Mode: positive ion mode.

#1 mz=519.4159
165.055|100 C9H9O3+
182.081|85 C9H12NO3+
136.076|83 C8H10NO+
70.066|41 C4H8N+
116.071|25 C5H10NO2+
123.044|19 C7H7O2+
244.129|16
299.062|16
147.044|12 C9H7O2+
129.102|10 C6H13N2O+
86.097|7 C5H12N+
127.087|7 C6H11N2O+
304.873|6
208.021|6
147.076|6 C5H11N2O3+
283.031|6
155.082|6 C7H11N2O2+
149.045|5
344.976|5
218.992|5
402.243|5
135.057|4
Annotation: Likely formula C31H51NO4 ([M+NH4]+, ion C31H55N2O4+). (p = 0.79). RT 7.5 min. Energy setting: 35.

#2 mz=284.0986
152.057|100 C5H6N5O+
192.033|3
Annotation: [M+H]+ of C10H13N5O5; a weak lead is Guanosine, Nc1nc2c(ncn2C2OC(CO)C(O)C2O)c(=O)[nH]1 or something close to it. Class: Purine nucleosides. (p = 0.51). RT 7.5 min. Energy setting: 35.
Ranked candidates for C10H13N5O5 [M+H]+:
Guanosine, Nc1nc2c(ncn2C2OC(CO)C(O)C2O)c(=O)[nH]1, p=0.23
Nc1c2ncn(C3OC(CO)C(O)C3O)c2nc[n+]1[O-], p=0.05
Crotonoside, Nc1nc(O)nc2c1ncn2C1OC(CO)C(O)C1O, p=0.03
not listed, p=0.69

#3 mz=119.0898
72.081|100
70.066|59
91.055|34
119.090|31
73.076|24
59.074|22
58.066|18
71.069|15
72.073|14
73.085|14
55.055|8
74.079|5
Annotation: Unknown. RT 7.5 min. Energy setting: 35.

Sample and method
Organism or sample type: Bacteroides thetaiotaomicron
MS platform: Thermo Q-Exactive HF
Study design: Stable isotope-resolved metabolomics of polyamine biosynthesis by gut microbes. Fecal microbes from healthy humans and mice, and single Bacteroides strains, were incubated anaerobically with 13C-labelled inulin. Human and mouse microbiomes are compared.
This injection: strain: ATCC 29148; method: HILIC-HRMS; material: microbial cells; time: 24 h; treatment: 13C-labelled inulin tracer
Project: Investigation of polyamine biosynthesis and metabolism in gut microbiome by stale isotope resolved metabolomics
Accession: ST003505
